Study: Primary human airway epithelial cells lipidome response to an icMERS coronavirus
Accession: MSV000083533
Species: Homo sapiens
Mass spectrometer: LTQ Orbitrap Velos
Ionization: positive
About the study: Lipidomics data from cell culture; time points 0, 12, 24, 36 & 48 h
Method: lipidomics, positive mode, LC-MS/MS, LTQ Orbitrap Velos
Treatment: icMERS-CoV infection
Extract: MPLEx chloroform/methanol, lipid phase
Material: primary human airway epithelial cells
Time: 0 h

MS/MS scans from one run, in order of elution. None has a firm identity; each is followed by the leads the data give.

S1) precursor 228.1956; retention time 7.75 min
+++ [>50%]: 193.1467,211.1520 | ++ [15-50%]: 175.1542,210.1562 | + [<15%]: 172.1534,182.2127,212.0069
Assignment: Best ion formula, uncertain: C13H26NO2+. Much of the strong signal is not assigned to this ion.

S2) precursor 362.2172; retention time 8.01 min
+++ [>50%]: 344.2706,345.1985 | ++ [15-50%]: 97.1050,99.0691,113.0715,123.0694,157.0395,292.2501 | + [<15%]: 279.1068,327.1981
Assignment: By mass alone: 113.0715 C5H9N2O+. No formula scored well. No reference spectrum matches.

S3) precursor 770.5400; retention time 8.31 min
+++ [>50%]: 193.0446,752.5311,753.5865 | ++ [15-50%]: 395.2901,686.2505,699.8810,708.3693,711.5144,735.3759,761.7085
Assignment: Best ion formula, uncertain: C42H76NO11+. Much of the strong signal is not assigned to this ion.

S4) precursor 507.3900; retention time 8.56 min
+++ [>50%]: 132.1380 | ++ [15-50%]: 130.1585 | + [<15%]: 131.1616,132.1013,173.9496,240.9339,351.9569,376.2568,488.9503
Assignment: By mass alone: 132.1380 C7H18NO+, 130.1585 C8H20N+. No formula scored well. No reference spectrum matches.

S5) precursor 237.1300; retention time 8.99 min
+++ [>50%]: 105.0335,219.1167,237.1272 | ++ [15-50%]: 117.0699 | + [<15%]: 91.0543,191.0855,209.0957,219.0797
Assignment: C17H17O+; most likely C17H16O as [M+H]+. No structure assigned. (p = 0.87).
Assigned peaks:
  91.0543 = C7H7+
  105.0335 = C7H5O+
  117.0699 = C9H9+
  191.0855 = C15H11+ (C2H6O lost)
  209.0957 = C15H13O+ (C2H4 lost)
  219.1167 = C17H15+ (H2O lost)
  237.1272 = C17H17O+ (precursor)

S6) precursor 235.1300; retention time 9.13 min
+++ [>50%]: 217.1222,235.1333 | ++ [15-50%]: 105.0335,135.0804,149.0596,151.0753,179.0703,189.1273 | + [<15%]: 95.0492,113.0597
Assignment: C14H19O3+; most likely C14H18O3 as [M+H]+. No structure assigned. (p = 0.82).
Assigned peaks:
  95.0492 = C6H7O+
  105.0335 = C7H5O+
  113.0597 = C6H9O2+
  135.0804 = C9H11O+
  149.0596 = C9H9O2+ (C5H10O lost)
  151.0753 = C9H11O2+ (C5H8O lost)
  179.0703 = C10H11O3+ (C4H8 lost)
  189.1273 = C13H17O+ (CH2O2 lost)
  217.1222 = C14H17O2+ (H2O lost)
  235.1333 = C14H19O3+ (precursor)

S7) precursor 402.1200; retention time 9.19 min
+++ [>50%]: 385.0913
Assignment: C20H20NO8+; most likely C20H16O8 as [M+NH4]+. No structure assigned. (p = 0.83).
Assigned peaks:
  385.0913 = C20H17O8+ (NH3 lost)
Structure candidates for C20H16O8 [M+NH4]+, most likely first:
  O=C1OCCOC(=O)c2ccc(cc2)C(=O)OCCOC(=O)c2ccc1cc2, p=0.44
  O=C1OCCOC(=O)c2cccc(c2)C(=O)OCCOC(=O)c2cccc1c2, p=0.16
  something else, p=0.40

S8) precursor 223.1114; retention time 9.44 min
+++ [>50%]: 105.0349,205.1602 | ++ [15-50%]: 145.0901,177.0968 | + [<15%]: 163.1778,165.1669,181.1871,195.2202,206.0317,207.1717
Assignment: Best ion formula, uncertain: C16H15O+. A better scan would help confirm this. Much of the strong signal is not assigned to this ion.

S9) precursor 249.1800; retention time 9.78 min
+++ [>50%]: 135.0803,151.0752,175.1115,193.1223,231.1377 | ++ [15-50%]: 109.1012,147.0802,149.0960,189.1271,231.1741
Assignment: No formula scored well. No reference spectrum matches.

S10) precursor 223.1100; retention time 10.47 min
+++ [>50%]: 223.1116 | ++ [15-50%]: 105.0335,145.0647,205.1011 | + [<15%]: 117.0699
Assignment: C16H15O+; most likely C16H14O as [M+H]+. No structure assigned. (p = 0.85).
Assigned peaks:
  105.0335 = C7H5O+
  117.0699 = C9H9+
  145.0647 = C10H9O+ (C6H6 lost)
  205.1011 = C16H13+ (H2O lost)
  223.1116 = C16H15O+ (precursor)
Structure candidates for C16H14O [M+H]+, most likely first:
  Dypnone, CC(=CC(=O)c1ccccc1)c1ccccc1, p=0.07
  3-(4-methylphenyl)-1-phenylprop-2-en-1-one, Cc1ccc(C=CC(=O)c2ccccc2)cc1, p=0.07
  3-cyclohepta-1,3,6-trien-1-yl-1-phenylprop-2-en-1-one, O=C(C=CC1=CC=CCC=C1)c1ccccc1, p=0.07
  3-cyclohepta-1,4,6-trien-1-yl-1-phenylprop-2-en-1-one, O=C(C=CC1=CCC=CC=C1)c1ccccc1, p=0.03
  something else, p=0.76

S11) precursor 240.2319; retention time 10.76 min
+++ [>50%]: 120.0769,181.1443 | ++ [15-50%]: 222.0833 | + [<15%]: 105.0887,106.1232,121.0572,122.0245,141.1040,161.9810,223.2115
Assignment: Best ion formula, uncertain: C15H30NO+.

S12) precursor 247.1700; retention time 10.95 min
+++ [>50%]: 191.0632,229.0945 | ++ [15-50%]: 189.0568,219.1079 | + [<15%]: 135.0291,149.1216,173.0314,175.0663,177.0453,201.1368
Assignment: Ion formula C16H23O2+; adduct and structure open. A better scan would help confirm this. Much of the strong signal is not assigned to this ion.

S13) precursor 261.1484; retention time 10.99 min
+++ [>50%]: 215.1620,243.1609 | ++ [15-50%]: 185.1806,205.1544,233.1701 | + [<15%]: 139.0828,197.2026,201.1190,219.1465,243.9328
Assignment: Ion formula C16H21O3+; adduct and structure open. A better scan would help confirm this. Much of the strong signal is not assigned to this ion.

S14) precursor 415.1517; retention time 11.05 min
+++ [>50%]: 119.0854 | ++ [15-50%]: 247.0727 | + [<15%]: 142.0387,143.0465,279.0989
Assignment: By mass alone: 119.0854 C9H11+. Formula candidates: C19H28O8P+ (92% of fragment height); C24H24NaO5+ (92% of fragment height). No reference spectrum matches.

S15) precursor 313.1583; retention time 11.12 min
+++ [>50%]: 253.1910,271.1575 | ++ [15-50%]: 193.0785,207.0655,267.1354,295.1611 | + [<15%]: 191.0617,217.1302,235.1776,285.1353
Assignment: Ion formula C23H21O+; adduct and structure open. A better scan would help confirm this. Much of the strong signal is not assigned to this ion.

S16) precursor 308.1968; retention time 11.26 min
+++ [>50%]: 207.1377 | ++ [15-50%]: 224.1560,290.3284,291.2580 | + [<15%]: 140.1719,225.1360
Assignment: C16H26N3O3+; most likely C16H25N3O3 as [M+H]+. No structure assigned. A better scan would help confirm this. (p = 0.71).
Assigned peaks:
  207.1377 = C13H19O2+
  225.1360 = C12H19NO3+•

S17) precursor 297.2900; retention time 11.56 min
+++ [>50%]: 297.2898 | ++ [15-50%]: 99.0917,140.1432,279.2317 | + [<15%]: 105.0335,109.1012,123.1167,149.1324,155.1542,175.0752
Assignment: C18H37N2O+; most likely C18H36N2O as [M+H]+. No structure assigned. (p = 0.83).
Assigned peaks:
  99.0917 = C5H11N2+
  109.1012 = C8H13+
  123.1167 = C9H15+
  140.1432 = C9H18N+
  149.1324 = C11H17+
  155.1542 = C9H19N2+
  297.2898 = C18H37N2O+ (precursor)
Structure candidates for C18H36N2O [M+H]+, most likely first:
  N-(2,2,6,6-tetramethylpiperidin-4-yl)nonanamide, CCCCCCCCC(=O)NC1CC(C)(C)NC(C)(C)C1, p=0.16
  CC1(C)CC(OC2CC(C)(C)NC(C)(C)C2)CC(C)(C)N1, p=0.14
  CC1(C)CCCC(C)(C)N1N1C(C)(C)CC(O)CC1(C)C, p=0.10
  something else, p=0.60

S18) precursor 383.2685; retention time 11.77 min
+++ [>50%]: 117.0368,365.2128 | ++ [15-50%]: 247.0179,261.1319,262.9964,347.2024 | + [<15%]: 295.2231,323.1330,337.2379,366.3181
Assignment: Best ion formula, uncertain: C24H35N2O2+. A better scan would help confirm this. Much of the strong signal is not assigned to this ion.

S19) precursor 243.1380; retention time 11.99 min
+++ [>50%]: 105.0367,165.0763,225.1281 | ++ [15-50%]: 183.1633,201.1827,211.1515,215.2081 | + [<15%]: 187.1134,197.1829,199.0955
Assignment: Best ion formula, uncertain: C16H19O2+. Much of the strong signal is not assigned to this ion.

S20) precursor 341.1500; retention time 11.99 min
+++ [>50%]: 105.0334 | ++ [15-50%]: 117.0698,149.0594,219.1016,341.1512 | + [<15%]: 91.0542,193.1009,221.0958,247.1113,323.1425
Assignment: By mass alone: 117.0698 C9H9+, 91.0542 C7H7+. No formula scored well. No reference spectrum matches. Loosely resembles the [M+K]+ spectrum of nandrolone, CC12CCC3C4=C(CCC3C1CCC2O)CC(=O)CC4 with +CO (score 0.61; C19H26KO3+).

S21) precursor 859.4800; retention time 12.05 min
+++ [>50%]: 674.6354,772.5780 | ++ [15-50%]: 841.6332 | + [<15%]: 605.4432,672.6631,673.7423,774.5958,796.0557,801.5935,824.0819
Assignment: Best ion formula, uncertain: C42H71N2O16+. This ion alone may not settle the call. Much of the strong signal is not assigned to this ion.

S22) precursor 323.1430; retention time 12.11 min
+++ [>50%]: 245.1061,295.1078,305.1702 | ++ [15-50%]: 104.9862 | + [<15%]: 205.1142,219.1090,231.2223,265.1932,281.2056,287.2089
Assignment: Ion formula C24H19O+; adduct and structure open. A better scan would help confirm this. Much of the strong signal is not assigned to this ion.

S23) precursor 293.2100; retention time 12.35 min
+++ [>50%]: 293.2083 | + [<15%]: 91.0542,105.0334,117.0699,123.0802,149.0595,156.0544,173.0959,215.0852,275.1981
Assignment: Formula candidates: C18H29O3+ (58% of fragment height). If C18H29O3+: fragments: 149.0595 C9H9O2+, 123.0802 C8H11O+, 117.0699 C9H9+, 105.0334 C7H5O+, 91.0542 C7H7+. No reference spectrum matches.

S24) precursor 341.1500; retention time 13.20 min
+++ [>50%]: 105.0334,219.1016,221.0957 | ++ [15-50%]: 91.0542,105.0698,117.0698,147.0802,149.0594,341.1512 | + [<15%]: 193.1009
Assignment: By mass alone: 117.0698 C9H9+, 105.0698 C8H9+, 91.0542 C7H7+. No formula scored well. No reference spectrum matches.

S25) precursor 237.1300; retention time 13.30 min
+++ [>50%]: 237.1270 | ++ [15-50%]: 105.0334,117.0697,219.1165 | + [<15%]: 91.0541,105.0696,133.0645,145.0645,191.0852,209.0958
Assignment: C17H17O+; most likely C17H16O as [M+H]+. No structure assigned. (p = 0.86).
Assigned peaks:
  91.0541 = C7H7+
  105.0334 = C7H5O+
  105.0696 = C8H9+
  117.0697 = C9H9+
  133.0645 = C9H9O+
  145.0645 = C10H9O+ (C7H8 lost)
  191.0852 = C15H11+ (C2H6O lost)
  209.0958 = C15H13O+ (C2H4 lost)
  219.1165 = C17H15+ (H2O lost)
  237.1270 = C17H17O+ (precursor)

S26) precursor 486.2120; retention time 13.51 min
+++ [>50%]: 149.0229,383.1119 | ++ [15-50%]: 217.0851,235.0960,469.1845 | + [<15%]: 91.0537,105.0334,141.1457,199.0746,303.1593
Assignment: C26H32NO8+; most likely C26H28O8 as [M+NH4]+. No structure assigned. (p = 0.77).
Assigned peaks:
  91.0537 = C7H7+
  105.0334 = C7H5O+
  149.0229 = C8H5O3+
  199.0746 = C13H11O2+
  217.0851 = C13H13O3+
  235.0960 = C13H15O4+
  303.1593 = C18H23O4+
  383.1119 = C21H19O7+
  469.1845 = C26H29O8+ (NH3 lost)
Structure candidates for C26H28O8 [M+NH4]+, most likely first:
  CC1(C)COC(=O)c2ccc(cc2)C(=O)OCC(C)(C)COC(=O)c2ccc(cc2)C(=O)OC1, p=0.23
  CC1(C)COC(=O)c2cccc(c2)C(=O)OCC(C)(C)COC(=O)c2cccc(c2)C(=O)OC1, p=0.20
  CC1(C)COC(=O)c2ccccc2C(=O)OCC(C)(C)COC(=O)c2ccccc2C(=O)OC1, p=0.17
  O=C1OCCCCCOC(=O)c2ccc(cc2)C(=O)OCCCCCOC(=O)c2ccc1cc2, p=0.04
  something else, p=0.36

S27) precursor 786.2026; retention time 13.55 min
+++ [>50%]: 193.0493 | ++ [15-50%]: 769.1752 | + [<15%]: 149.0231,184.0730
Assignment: [M+NH4]+ of C40H32O16; best candidate, uncertain: O=C1OCCOC(=O)c2ccc(cc2)C(=O)OCCOC(=O)c2ccc(cc2)C(=O)OCCOC(=O)c2ccc(cc2)C(=O)OCCOC(=O)c2ccc1cc2. Likely class: Benzene and substituted derivatives. (p = 0.58).
Assigned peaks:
  149.0231 = C8H5O3+
  193.0493 = C10H9O4+
  769.1752 = C40H33O16+ (NH3 lost)
Structure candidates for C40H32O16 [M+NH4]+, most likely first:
  O=C1OCCOC(=O)c2ccc(cc2)C(=O)OCCOC(=O)c2ccc(cc2)C(=O)OCCOC(=O)c2ccc(cc2)C(=O)OCCOC(=O)c2ccc1cc2, p=0.58
  something else, p=0.42

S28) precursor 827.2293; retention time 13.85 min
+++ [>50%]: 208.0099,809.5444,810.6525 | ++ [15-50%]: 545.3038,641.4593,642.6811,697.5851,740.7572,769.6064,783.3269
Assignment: No formula scored well. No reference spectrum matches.

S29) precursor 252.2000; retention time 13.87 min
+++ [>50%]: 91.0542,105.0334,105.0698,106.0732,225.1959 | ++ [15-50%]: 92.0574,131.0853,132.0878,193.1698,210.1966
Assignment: No formula scored well. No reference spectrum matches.

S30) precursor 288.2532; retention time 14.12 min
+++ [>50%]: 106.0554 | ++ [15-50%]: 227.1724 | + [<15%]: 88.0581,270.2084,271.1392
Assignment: Best ion formula, uncertain: C16H34NO3+. Much of the strong signal is not assigned to this ion.

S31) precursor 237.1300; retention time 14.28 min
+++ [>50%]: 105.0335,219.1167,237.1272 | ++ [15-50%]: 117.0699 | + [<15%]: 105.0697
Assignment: C17H17O+; most likely C17H16O as [M+H]+. No structure assigned. (p = 0.87).
Assigned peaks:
  105.0335 = C7H5O+
  105.0697 = C8H9+
  117.0699 = C9H9+
  219.1167 = C17H15+ (H2O lost)
  237.1272 = C17H17O+ (precursor)

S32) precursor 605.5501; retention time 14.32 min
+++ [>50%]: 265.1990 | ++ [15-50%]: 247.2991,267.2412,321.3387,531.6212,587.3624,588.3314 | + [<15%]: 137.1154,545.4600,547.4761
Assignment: Ion formula C39H73O4+; adduct and structure open. A better scan would help confirm this. Much of the strong signal is not assigned to this ion.

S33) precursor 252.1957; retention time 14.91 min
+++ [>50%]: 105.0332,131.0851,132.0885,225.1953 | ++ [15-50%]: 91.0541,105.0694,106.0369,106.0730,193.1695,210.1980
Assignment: Ion formula C15H26NO2+; adduct and structure open.

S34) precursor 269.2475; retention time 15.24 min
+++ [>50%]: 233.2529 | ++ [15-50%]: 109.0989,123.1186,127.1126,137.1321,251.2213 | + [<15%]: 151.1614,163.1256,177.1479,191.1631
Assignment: Best ion formula, uncertain: C17H33O2+. Much of the strong signal is not assigned to this ion.
